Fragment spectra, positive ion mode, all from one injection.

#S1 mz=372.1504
84.044:55[C4H6NO+] 92.081:8 101.071:52[C4H9N2O+] 102.055:13[C4H8NO2+] 130.050:30[C5H8NO3+] 147.076:100[C5H11N2O3+] 181.061:12[C8H9N2O3+ (C6H13N3O4 lost)] 209.055:22[C9H9N2O4+ (C5H13N3O3 lost)] 226.082:32[C9H12N3O4+ (C5H10N2O3 lost)] 227.066:25[C9H11N2O5+ (C5H11N3O2 lost)] 244.093:23[C9H14N3O5+ (C5H8N2O2 lost)] 264.097:18[C12H14N3O4+ (C2H8N2O3 lost)] 292.092:20[C13H14N3O5+ (CH8N2O2 lost)] 309.123:6 310.103:86[C13H16N3O6+ (CH6N2O lost)] 337.113:13[C14H17N4O6+ (H2O + NH3 lost)] 338.097:35 355.123:39[C14H19N4O7+ (NH3 lost)]
Call: Tentative composition C14H22N5O7+. (p = 0.88). Observed at 3.2 min.
Candidates for C14H23N5O8 [M+H-H2O]+, with the chance of each: Gln-Asp-Gln, NC(=O)CCC(N)C(=O)NC(CC(=O)O)C(=O)NC(CCC(N)=O)C(=O)O: 0.13; other: 0.87

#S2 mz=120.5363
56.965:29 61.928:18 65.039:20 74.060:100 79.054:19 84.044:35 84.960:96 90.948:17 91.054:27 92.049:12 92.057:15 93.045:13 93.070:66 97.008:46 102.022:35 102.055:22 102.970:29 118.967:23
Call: No formula scored well. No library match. Observed at 3.2 min.

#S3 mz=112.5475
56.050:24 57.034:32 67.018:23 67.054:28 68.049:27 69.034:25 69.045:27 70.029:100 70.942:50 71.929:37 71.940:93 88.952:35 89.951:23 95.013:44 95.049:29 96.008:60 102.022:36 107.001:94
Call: No formula scored well. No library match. Observed at 3.3 min.

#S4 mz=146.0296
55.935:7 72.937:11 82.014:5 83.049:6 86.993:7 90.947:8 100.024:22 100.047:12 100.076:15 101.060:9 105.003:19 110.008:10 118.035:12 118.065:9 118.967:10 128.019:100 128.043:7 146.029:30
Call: Mass differences fit H2O to 128.019, CO to 118.035, CH2O2 to 100.024. No formula scored well. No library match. Observed at 3.3 min.

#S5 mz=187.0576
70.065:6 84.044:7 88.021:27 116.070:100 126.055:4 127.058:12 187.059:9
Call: Small ions: 84.044 C4H6NO+. No formula scored well. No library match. Observed at 3.3 min.

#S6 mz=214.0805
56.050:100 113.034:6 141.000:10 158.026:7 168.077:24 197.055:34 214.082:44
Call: Small ions: 168.077 C7H10N3O2+, 113.034 C4H5N2O2+, 56.050 C3H6N+. No formula scored well. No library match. Observed at 3.4 min.

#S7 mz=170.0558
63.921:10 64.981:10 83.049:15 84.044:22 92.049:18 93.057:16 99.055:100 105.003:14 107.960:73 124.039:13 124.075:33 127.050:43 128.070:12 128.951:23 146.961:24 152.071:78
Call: The ion is C6H8N3O3+. This scan alone may not settle the call. Observed at 3.4 min.

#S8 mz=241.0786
57.034:12[C3H5O+ (C5H9N2NaO4 lost)] 75.044:17[C3H7O2+ (C5H7N2NaO3 lost)] 84.044:11[C4H6NO+ (C4H8NNaO4 lost)] 88.072:4 93.055:4[C3H9O3+ (C5H5N2NaO2 lost)] 101.060:5[C5H9O2+ (C3H5N2NaO3 lost)] 106.009:4 119.070:5[C5H11O3+ (C3H3N2NaO2 lost)] 128.031:9[C3H7NNaO3+ (C5H7NO2 lost)] 129.055:4[C6H9O3+ (C2H5N2NaO2 lost)] 130.069:6 131.070:10[C6H11O3+ (C2H3N2NaO2 lost)] 140.032:22[C4H7NNaO3+ (C4H7NO2 lost)] 142.048:14[C4H9NNaO3+ (C4H5NO2 lost)] 149.081:9[C6H13O4+ (C2HN2NaO lost)] 196.082:4 223.069:8[C8H12N2NaO4+ (H2O lost)] 241.079:100[C8H14N2NaO5+ (precursor)]
Call: C8H14N2NaO5+; most likely C8H14N2O5 as [M+Na]+. No structure assigned. This scan alone may not settle the call. (p = 0.84). Observed at 3.5 min.

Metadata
Organism or sample type: Homo sapiens
Sample metadata: material: meconium; method: LC-MS/MS positive, data-dependent MS2 setting IE2
Title: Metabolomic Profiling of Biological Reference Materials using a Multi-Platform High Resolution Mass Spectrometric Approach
Keywords: Metabolomics, Biofluid
